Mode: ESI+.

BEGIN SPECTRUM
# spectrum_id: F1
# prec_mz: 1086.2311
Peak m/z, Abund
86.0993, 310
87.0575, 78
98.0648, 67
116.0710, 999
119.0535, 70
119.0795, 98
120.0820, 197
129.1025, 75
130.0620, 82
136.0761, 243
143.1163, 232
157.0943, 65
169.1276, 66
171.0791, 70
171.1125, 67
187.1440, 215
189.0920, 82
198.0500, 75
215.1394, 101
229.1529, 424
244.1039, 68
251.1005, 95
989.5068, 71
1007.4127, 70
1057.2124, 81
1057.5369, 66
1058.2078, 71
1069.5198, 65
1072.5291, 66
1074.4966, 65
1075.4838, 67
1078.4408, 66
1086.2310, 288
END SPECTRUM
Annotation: Low-mass fragments fit 120.0820 C8H10N+, 116.0710 C5H10NO2+. Eluted at 6.5 min.

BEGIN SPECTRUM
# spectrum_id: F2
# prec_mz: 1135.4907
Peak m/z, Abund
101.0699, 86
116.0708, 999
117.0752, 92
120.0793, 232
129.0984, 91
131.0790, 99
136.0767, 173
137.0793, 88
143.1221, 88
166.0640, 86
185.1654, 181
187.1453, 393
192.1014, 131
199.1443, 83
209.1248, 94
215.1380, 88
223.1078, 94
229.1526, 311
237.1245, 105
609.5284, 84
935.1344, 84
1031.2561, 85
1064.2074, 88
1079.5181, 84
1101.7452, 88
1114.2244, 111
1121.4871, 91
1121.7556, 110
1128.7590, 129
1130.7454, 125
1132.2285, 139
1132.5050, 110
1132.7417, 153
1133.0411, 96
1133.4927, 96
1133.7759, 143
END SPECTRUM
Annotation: Low-mass fragments fit 136.0767 C8H10NO+, 116.0708 C5H10NO2+, 101.0699 C4H9N2O+. Eluted at 6.5 min.

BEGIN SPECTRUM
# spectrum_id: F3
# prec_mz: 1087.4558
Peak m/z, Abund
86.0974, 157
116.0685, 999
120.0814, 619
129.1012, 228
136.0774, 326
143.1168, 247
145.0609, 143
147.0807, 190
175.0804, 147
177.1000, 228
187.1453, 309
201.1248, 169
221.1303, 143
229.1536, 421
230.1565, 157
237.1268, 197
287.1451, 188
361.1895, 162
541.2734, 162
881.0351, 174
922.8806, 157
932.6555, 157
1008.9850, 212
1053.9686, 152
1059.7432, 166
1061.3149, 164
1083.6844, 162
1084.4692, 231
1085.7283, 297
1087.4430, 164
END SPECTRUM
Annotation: Low-mass fragments fit 120.0814 C8H10N+, 86.0974 C5H12N+. Eluted at 6.7 min.

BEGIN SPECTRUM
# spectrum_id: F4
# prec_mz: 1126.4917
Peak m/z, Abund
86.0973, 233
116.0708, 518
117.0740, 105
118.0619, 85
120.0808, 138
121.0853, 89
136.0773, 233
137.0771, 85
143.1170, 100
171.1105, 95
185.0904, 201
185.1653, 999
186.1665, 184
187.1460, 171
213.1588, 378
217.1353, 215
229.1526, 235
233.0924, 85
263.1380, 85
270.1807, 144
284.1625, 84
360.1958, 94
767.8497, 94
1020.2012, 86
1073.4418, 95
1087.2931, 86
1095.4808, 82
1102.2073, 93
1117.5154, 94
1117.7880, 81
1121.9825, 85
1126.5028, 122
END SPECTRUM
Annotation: Low-mass fragments fit 121.0853 C5H13O3+, 120.0808 C8H10N+, 116.0708 C5H10NO2+, 86.0973 C5H12N+. Eluted at 6.7 min.

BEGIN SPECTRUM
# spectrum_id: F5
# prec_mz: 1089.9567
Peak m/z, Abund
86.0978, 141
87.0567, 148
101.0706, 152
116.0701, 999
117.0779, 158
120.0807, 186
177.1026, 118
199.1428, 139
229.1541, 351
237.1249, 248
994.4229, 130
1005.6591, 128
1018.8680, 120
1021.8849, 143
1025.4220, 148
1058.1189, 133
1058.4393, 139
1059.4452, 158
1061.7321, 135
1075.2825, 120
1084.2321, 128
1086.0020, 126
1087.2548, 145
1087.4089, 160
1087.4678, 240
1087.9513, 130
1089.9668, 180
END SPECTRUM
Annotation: Low-mass fragments fit 120.0807 C8H10N+, 116.0701 C5H10NO2+, 101.0706 C4H9N2O+. Eluted at 6.7 min.

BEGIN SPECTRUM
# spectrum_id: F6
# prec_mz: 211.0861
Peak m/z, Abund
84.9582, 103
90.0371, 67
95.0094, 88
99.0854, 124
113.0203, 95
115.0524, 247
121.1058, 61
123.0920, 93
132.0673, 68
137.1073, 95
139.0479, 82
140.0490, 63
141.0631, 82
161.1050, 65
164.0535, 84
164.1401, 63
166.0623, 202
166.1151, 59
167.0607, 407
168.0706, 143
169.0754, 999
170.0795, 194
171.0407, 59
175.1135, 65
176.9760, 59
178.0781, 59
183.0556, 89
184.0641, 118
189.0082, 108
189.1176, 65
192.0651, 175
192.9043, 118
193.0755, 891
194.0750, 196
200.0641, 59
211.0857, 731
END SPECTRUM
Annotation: Ion C13H11N2O+, likely [M+H]+ of C13H10N2O; structure open. This scan alone may not settle the call. Confidence 0.82. Eluted at 6.8 min.
Fragment ions: 140.0490 C10H6N+; 167.0607 C11H7N2+; 169.0754 C11H9N2+; 183.0556 C11H7N2O+; 184.0641 C11H8N2O+•; 193.0755 C13H9N2+; 211.0857 C13H11N2O+ precursor
Possible structures for C13H10N2O [M+H]+ (probability): 1-acetyl beta carboline, CC(=O)c1nccc2c1[nH]c1ccccc12 0.39; none of these 0.61

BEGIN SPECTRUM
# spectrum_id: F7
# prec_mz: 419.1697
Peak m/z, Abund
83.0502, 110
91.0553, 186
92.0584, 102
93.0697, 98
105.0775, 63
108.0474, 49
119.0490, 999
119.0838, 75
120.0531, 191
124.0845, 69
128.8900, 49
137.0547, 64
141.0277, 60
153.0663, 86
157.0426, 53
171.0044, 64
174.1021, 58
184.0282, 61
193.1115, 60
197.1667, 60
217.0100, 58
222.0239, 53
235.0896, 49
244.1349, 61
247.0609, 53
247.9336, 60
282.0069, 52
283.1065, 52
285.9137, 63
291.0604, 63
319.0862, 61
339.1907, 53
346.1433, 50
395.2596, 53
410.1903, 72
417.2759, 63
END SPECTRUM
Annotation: Ion formula probably C22H27O8+. This scan alone may not settle the call. Confidence 0.80. Eluted at 6.8 min.
Fragment ions: 83.0502 C5H7O+; 91.0553 C7H7+; 93.0697 C7H9+; 119.0490 C8H7O+; 247.0609 C13H11O5+
Possible structures for C22H26O8 [M+H]+ (probability): Cc1cccc(C(=O)Oc2ccc(CCOC3OC(CO)C(O)C(O)C3O)cc2)c1 0.09; Cc1ccccc1C(=O)Oc1ccc(CCOC2OC(CO)C(O)C(O)C2O)cc1 0.07; Cc1ccc(C(=O)Oc2ccc(CCOC3OC(CO)C(O)C(O)C3O)cc2)cc1 0.05; none of these 0.79

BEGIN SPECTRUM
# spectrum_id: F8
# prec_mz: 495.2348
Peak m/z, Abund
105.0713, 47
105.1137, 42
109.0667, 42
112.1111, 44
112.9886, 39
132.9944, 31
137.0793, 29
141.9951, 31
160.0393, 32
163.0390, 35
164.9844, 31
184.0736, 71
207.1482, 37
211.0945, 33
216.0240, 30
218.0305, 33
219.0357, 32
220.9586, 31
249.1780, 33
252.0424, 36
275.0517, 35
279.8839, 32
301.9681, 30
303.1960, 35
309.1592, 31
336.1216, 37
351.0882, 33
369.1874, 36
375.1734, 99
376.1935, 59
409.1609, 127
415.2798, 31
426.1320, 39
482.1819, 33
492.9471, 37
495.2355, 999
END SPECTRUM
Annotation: Mass differences fit SO3 to 415.2798. Low-mass fragments fit 112.1111 C7H14N+, 105.1137 C3H13N4+. Eluted at 8.2 min.

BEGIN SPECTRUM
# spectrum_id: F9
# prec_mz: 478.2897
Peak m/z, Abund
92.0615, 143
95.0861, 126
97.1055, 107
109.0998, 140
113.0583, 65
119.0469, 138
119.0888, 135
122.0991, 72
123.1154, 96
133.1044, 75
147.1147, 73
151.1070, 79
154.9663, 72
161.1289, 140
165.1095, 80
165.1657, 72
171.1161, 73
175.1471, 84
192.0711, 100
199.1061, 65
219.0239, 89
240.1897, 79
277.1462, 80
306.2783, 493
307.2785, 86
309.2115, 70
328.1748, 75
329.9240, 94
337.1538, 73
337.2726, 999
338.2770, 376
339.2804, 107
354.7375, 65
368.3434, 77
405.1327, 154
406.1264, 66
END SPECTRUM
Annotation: Tentatively the lipid LPE 18:2 (C23H44NO7P, [M+H]+). Confidence 0.58. Eluted at 8.3 min.
Fragment ions: 95.0861 C7H11+; 171.1161 C13H15+; 175.1471 C13H19+; 306.2783 C20H36NO+; 337.2726 C21H37O3+

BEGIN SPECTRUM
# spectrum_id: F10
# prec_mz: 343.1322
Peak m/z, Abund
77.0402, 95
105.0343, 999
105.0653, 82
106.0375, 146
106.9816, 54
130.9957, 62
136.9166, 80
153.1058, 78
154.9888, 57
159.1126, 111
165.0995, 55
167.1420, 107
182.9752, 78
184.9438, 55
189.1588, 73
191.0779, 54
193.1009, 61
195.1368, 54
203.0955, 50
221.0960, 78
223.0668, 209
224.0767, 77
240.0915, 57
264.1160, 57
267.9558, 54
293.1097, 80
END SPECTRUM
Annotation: Low-mass fragments fit 105.0653 C3H9N2O2+. Ranked ion formulas (unconfirmed): C15H23N2O5S+ 0.10. Eluted at 8.8 min.

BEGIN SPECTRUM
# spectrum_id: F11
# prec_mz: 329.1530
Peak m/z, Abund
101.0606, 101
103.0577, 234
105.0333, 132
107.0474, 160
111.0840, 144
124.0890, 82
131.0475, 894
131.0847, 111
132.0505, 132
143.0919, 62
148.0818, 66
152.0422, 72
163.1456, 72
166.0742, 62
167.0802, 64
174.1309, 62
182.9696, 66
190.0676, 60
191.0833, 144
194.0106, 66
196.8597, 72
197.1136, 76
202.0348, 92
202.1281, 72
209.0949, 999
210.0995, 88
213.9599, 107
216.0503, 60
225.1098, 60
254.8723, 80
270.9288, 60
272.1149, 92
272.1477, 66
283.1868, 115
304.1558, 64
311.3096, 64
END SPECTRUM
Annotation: Low-mass fragments fit 143.0919 C5H11N4O+, 101.0606 C5H9O2+. Eluted at 9.1 min.

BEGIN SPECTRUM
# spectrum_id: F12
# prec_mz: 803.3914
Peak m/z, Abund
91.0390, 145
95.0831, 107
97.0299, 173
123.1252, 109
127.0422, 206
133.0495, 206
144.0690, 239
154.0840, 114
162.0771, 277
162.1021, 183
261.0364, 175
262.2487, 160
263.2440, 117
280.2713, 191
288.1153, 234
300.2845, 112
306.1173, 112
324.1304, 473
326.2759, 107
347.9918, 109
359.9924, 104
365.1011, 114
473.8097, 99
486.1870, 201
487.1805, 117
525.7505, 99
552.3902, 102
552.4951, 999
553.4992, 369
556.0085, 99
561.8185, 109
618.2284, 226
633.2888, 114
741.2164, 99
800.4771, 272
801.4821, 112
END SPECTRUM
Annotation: Low-mass fragments fit 91.0390 C3H7O3+. Eluted at 10.0 min.

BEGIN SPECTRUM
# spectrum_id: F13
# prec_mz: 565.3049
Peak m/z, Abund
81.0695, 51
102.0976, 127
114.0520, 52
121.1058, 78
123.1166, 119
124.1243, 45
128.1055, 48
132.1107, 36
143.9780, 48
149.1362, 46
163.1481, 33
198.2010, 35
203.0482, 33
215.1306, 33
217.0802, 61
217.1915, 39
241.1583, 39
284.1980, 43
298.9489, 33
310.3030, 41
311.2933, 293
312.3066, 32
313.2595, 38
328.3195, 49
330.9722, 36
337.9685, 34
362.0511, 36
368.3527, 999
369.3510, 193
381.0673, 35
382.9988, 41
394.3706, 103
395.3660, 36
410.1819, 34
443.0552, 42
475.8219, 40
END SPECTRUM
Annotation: Low-mass fragments fit 123.1166 C9H15+, 81.0695 C6H9+. Eluted at 10.3 min.

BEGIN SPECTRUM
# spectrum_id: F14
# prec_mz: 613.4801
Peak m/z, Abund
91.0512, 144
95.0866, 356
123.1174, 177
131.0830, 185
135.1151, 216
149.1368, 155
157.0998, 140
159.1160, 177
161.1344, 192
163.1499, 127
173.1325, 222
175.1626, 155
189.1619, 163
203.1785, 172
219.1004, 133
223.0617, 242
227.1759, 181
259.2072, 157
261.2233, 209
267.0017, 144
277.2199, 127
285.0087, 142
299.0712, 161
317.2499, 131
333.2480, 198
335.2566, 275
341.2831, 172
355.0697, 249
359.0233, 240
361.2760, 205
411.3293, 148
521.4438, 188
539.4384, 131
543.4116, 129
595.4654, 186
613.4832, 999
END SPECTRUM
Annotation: Ion formula probably C39H65O5+. Eluted at 12.0 min.

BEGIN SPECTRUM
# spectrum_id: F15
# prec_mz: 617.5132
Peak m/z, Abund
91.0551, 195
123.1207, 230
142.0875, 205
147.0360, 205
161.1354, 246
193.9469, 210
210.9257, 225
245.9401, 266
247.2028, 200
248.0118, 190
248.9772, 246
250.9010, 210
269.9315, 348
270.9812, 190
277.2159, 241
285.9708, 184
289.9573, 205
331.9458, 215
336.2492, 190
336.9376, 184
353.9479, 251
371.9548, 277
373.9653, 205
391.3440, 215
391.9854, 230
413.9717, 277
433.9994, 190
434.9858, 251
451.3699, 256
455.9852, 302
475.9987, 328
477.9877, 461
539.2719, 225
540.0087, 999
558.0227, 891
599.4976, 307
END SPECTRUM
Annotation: Ion formula probably C39H69O5+. Much of the strong signal is not assigned to this ion. Eluted at 12.3 min.

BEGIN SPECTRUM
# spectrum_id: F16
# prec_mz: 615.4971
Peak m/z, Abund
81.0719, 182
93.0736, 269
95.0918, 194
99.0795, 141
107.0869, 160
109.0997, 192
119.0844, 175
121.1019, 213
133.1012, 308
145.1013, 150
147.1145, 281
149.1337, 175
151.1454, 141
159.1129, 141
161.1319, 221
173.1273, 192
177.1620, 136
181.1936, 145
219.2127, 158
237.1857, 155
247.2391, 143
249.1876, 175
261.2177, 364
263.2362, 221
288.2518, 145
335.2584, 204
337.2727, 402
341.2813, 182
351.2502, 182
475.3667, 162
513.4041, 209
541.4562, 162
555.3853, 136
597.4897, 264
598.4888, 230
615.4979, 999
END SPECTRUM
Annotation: Ion C39H67O5+, likely [M+H]+ of C39H66O5; structure open. Eluted at 12.5 min.

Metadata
Species: Solanum tuberosum
Mass spectrometer: maXis Impact
Preparation in this study: Potato samples processed by six cooking methods, extracted, 5 ul injected on C18 reversed-phase UHPLC, Bruker maXis Impact, positive-mode LC-MS/MS.
Flesh color: White
Strain: Atlantic
Material: potato tuber
Method: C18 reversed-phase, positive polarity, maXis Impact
Treatment: Fries
Data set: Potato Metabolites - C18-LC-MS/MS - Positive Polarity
